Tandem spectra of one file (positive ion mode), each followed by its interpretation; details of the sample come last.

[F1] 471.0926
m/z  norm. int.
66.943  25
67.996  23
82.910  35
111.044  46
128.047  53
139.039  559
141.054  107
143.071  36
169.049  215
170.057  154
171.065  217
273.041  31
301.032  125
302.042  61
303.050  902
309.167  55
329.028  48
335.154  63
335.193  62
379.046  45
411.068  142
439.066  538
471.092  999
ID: C23H19O11+; most likely C23H18O11 as [M+H]+. No structure assigned. tR 278 s.
Fragment ions: m/z 471.092 C23H19O11+ (precursor) | m/z 439.066 C22H15O10+ loss of CH4O | m/z 379.046 C20H11O8+ loss of C3H8O3 | m/z 303.050 C15H11O7+ | m/z 171.065 C8H11O4+ | m/z 170.057 C8H10O4+• | m/z 169.049 C8H9O4+ | m/z 143.071 C7H11O3+ | m/z 141.054 C7H9O3+ | m/z 139.039 C7H7O3+ | m/z 111.044 C6H7O2+

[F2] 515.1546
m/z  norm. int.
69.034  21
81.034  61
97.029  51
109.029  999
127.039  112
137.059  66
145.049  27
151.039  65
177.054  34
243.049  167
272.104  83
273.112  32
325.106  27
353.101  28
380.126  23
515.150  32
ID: Ion formula C26H27O11+; adduct and structure open. A better scan would help confirm this. tR 274 s.
Fragment ions: m/z 515.150 C26H27O11+ (precursor) | m/z 151.039 C8H7O3+ | m/z 137.059 C8H9O2+ | m/z 127.039 C6H7O3+ | m/z 109.029 C6H5O2+ | m/z 97.029 C5H5O2+ | m/z 81.034 C5H5O+

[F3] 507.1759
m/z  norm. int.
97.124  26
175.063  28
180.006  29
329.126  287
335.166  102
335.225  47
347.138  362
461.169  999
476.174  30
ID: Best ion formula, uncertain: C27H27N2O8+. Another ion of the same compound would help confirm this. tR 294 s.
Fragment ions: m/z 461.169 C26H25N2O6+ loss of CH2O2 | m/z 347.138 C18H21NO6+• | m/z 335.166 C22H23O3+ | m/z 329.126 C18H19NO5+•

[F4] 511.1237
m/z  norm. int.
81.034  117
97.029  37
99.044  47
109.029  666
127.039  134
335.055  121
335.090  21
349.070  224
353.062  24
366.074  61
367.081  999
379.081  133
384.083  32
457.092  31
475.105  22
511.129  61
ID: Best ion formula, uncertain: C26H23O11+. tR 286 s.
Fragment ions: m/z 511.129 C26H23O11+ (precursor) | m/z 379.081 C21H15O7+ | m/z 367.081 C20H15O7+ | m/z 349.070 C20H13O6+ | m/z 335.055 C19H11O6+ | m/z 127.039 C6H7O3+ | m/z 109.029 C6H5O2+ | m/z 99.044 C5H7O2+ | m/z 81.034 C5H5O+

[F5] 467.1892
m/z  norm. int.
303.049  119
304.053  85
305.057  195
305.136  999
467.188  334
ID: Best ion formula, uncertain: C21H32NaO10+. A better scan would help confirm this. tR 270 s.
Fragment ions: m/z 467.188 C21H32NaO10+ (precursor) | m/z 305.136 C15H22NaO5+

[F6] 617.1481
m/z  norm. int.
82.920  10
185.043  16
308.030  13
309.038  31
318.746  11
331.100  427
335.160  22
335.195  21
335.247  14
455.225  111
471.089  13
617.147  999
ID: Likely kaempferol-3-O-rutinoside, CC1OC(OCC2OC(Oc3c(-c4ccc(O)cc4)oc4cc(O)cc(O)c4c3=O)C(O)C(O)C2O)C(O)C(O)C1O or a close isomer (C27H30O15, [M+Na]+). tR 271 s.
Fragment ions: m/z 617.147 C27H30NaO15+ (precursor) | m/z 331.100 C12H20NaO9+
Ranked candidates for C27H30O15 [M+Na]+: kaempferol-3-O-rutinoside, CC1OC(OCC2OC(Oc3c(-c4ccc(O)cc4)oc4cc(O)cc(O)c4c3=O)C(O)C(O)C2O)C(O)C(O)C1O (0.72) | Datiscetin-3-O-rutinoside, CC1OC(OCC2OC(Oc3c(-c4ccccc4O)oc4cc(O)cc(O)c4c3=O)C(O)C(O)C2O)C(O)C(O)C1O (0.05) | Kaempferol-7-O-neohesperidoside, CC1OC(OC2C(Oc3c(-c4ccc(O)cc4)oc4cc(O)cc(O)c4c3=O)OC(CO)C(O)C2O)C(O)C(O)C1O (0.04) | not listed (0.19)

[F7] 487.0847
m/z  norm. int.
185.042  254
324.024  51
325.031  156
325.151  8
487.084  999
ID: Tentatively Hyperoside, O=c1c(OC2OC(CO)C(O)C(O)C2O)c(-c2ccc(O)c(O)c2)oc2cc(O)cc(O)c12 or a related isomer (C21H20O12, [M+Na]+). Class: Flavonoids. tR 271 s.
Fragment ions: m/z 487.084 C21H20NaO12+ (precursor) | m/z 325.031 C15H10NaO7+ | m/z 324.024 C15H9NaO7+• | m/z 185.042 C6H10NaO5+
Ranked candidates for C21H20O12 [M+Na]+: Hyperoside, O=c1c(OC2OC(CO)C(O)C(O)C2O)c(-c2ccc(O)c(O)c2)oc2cc(O)cc(O)c12 (0.65) | Isoquercitroside, O=c1c(OC2OC(C(O)CO)C(O)C2O)c(-c2ccc(O)c(O)c2)oc2cc(O)cc(O)c12 (0.08) | not listed (0.27)

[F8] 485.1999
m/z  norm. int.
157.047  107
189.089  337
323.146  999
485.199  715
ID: Best ion formula, uncertain: C21H34NaO11+. tR 270 s.
Fragment ions: m/z 485.199 C21H34NaO11+ (precursor) | m/z 323.146 C15H24NaO6+ | m/z 189.089 C10H14NaO2+ | m/z 157.047 C5H10NaO4+

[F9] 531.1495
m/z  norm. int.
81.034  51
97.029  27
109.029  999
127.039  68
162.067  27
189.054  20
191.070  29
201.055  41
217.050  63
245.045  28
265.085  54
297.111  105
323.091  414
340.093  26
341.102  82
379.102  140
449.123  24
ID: C26H27O12+; most likely C26H26O12 as [M+H]+. No structure assigned. tR 285 s.
Fragment ions: m/z 379.102 C18H19O9+ | m/z 341.102 C19H17O6+ | m/z 323.091 C19H15O5+ | m/z 297.111 C18H17O4+ | m/z 265.085 C17H13O3+ | m/z 217.050 C12H9O4+ | m/z 201.055 C12H9O3+ | m/z 127.039 C6H7O3+ | m/z 109.029 C6H5O2+ | m/z 81.034 C5H5O+

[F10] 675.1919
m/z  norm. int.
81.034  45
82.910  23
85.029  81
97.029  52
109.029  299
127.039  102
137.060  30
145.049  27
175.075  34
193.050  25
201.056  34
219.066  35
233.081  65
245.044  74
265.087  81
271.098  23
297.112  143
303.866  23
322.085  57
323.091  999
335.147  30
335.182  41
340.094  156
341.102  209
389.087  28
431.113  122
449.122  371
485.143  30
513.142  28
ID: Best ion formula, uncertain: C32H35O16+. tR 280 s.
Fragment ions: m/z 449.122 C25H21O8+ | m/z 431.113 C25H19O7+ | m/z 341.102 C19H17O6+ | m/z 340.094 C19H16O6+• | m/z 323.091 C19H15O5+ | m/z 297.112 C18H17O4+ | m/z 265.087 C17H13O3+ | m/z 245.044 C13H9O5+ | m/z 233.081 C13H13O4+ | m/z 127.039 C6H7O3+ | m/z 109.029 C6H5O2+ | m/z 97.029 C5H5O2+ | m/z 85.029 C4H5O2+ | m/z 81.034 C5H5O+

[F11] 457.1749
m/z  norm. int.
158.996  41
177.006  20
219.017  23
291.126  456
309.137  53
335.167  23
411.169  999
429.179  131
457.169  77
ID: Neutral losses: CO to 429.179, CH2O2 to 411.169. Formula candidates: C19H29N4O7S+ (94% of fragment height). tR 291 s.

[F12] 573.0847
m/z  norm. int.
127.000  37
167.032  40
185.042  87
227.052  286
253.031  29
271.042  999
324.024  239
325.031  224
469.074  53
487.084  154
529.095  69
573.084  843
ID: Tentatively Quercetin 3-O-malonylglucoside, O=C(O)CC(=O)OCC1OC(Oc2c(-c3ccc(O)c(O)c3)oc3cc(O)cc(O)c3c2=O)C(O)C(O)C1O or a related isomer (C24H22O15, [M+Na]+). Class: Flavonoids. tR 284 s.
Fragment ions: m/z 573.084 C24H22NaO15+ (precursor) | m/z 529.095 C23H22NaO13+ loss of CO2 | m/z 487.084 C21H20NaO12+ loss of C3H2O3 | m/z 469.074 C21H18NaO11+ | m/z 325.031 C15H10NaO7+ | m/z 324.024 C15H9NaO7+• | m/z 271.042 C9H12NaO8+ | m/z 227.052 C8H12NaO6+ | m/z 185.042 C6H10NaO5+
Ranked candidates for C24H22O15 [M+Na]+: Quercetin 3-O-malonylglucoside, O=C(O)CC(=O)OCC1OC(Oc2c(-c3ccc(O)c(O)c3)oc3cc(O)cc(O)c3c2=O)C(O)C(O)C1O (0.54) | O=C(O)CC(=O)OC1C(O)C(CO)OC(Oc2c(-c3ccc(O)c(O)c3)oc3cc(O)cc(O)c3c2=O)C1O (0.07) | O=C(O)CC(=O)OC1C(Oc2c(-c3ccc(O)c(O)c3)oc3cc(O)cc(O)c3c2=O)OC(CO)C(O)C1O (0.05) | not listed (0.34)

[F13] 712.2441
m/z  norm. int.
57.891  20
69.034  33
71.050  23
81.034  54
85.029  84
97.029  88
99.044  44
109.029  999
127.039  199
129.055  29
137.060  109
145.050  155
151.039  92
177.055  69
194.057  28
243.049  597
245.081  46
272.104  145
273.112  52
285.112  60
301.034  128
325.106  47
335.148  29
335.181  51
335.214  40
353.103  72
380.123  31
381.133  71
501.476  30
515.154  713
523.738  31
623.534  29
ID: Best ion formula, uncertain: C32H42NO17+. tR 273 s.
Fragment ions: m/z 515.154 C26H27O11+ | m/z 381.133 C22H21O6+ | m/z 353.103 C20H17O6+ | m/z 335.181 C26H23+ | m/z 301.034 C15H9O7+ | m/z 285.112 C17H17O4+ | m/z 273.112 C16H17O4+ | m/z 272.104 C16H16O4+• | m/z 245.081 C14H13O4+ | m/z 243.049 C10H11O7+ | m/z 177.055 C10H9O3+ | m/z 151.039 C8H7O3+ | m/z 145.050 C6H9O4+ | m/z 137.060 C8H9O2+ | m/z 127.039 C6H7O3+ | m/z 109.029 C6H5O2+ | m/z 99.044 C5H7O2+ | m/z 97.029 C5H5O2+ | m/z 85.029 C4H5O2+ | m/z 81.034 C5H5O+
Ranked candidates for C32H38O17 [M+NH4]+: COc1cc(C2C3C(=O)OCC4OC(CO)(OC5OC(CO)C(O)C(O)C5O)C(OC(=O)C3C2c2ccc(O)c(OC)c2)C4O)ccc1O (0.34) | Sucrose 1',4'-(4,4'-dihydroxy-3,3'-dimethoxy-b-truxinate), COc1cc(C2C3C(=O)OCC4(OC5OC(CO)C(O)C(O)C5O)OC(CO)C(OC(=O)C3C2c2ccc(O)c(OC)c2)C4O)ccc1O (0.07) | not listed (0.59)

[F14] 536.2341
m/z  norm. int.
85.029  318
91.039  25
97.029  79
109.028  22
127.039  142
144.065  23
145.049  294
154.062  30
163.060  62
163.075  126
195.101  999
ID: Tentatively C=CCc1cc(OC)c(OC2OC(COC3OC(CO)C(O)C(O)C3O)C(O)C(O)C2O)c(OC)c1 or a related isomer (C23H34O13, [M+NH4]+). tR 275 s.
Fragment ions: m/z 195.101 C11H15O3+ | m/z 163.075 C10H11O2+ | m/z 163.060 C6H11O5+ | m/z 145.049 C6H9O4+ | m/z 127.039 C6H7O3+ | m/z 97.029 C5H5O2+ | m/z 85.029 C4H5O2+
Ranked candidates for C23H34O13 [M+NH4]+: C=CCc1cc(OC)c(OC2OC(COC3OC(CO)C(O)C(O)C3O)C(O)C(O)C2O)c(OC)c1 (0.23) | not listed (0.77)

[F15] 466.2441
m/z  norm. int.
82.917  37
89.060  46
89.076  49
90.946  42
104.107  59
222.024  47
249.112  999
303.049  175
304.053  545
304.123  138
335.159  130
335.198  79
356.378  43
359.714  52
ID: Best ion formula, uncertain: C24H36NO8+. tR 277 s.
Fragment ions: m/z 249.112 C14H17O4+ | m/z 222.024 C6H8NO8+ | m/z 89.060 C4H9O2+

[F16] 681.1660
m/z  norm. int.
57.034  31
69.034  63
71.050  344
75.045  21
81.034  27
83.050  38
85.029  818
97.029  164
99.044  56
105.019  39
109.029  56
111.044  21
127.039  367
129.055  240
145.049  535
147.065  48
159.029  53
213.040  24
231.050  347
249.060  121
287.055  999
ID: Tentatively Kaempferol 3-(6G-malonylneohesperidoside), CC1OC(OC2C(Oc3c(-c4ccc(O)cc4)oc4cc(O)cc(O)c4c3=O)OC(COC(=O)CC(=O)O)C(O)C2O)C(O)C(O)C1O or a related isomer (C30H32O18, [M+H]+). tR 282 s.
Fragment ions: m/z 287.055 C15H11O6+ | m/z 249.060 C9H13O8+ | m/z 231.050 C9H11O7+ | m/z 159.029 C6H7O5+ | m/z 147.065 C6H11O4+ | m/z 145.049 C6H9O4+ | m/z 129.055 C6H9O3+ | m/z 127.039 C6H7O3+ | m/z 109.029 C6H5O2+ | m/z 99.044 C5H7O2+ | m/z 97.029 C5H5O2+ | m/z 85.029 C4H5O2+ | m/z 71.050 C4H7O+ | m/z 69.034 C4H5O+
Ranked candidates for C30H32O18 [M+H]+: Kaempferol 3-(6G-malonylneohesperidoside), CC1OC(OC2C(Oc3c(-c4ccc(O)cc4)oc4cc(O)cc(O)c4c3=O)OC(COC(=O)CC(=O)O)C(O)C2O)C(O)C(O)C1O (0.18) | not listed (0.82)

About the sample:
Source: Rumex scutatus
Mass spectrometer: Orbitrap Fusion
Study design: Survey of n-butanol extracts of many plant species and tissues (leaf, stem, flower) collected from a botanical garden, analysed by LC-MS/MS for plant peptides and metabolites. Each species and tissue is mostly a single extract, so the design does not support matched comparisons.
Setting: botanical garden, adult live plants
Material: flower
Project: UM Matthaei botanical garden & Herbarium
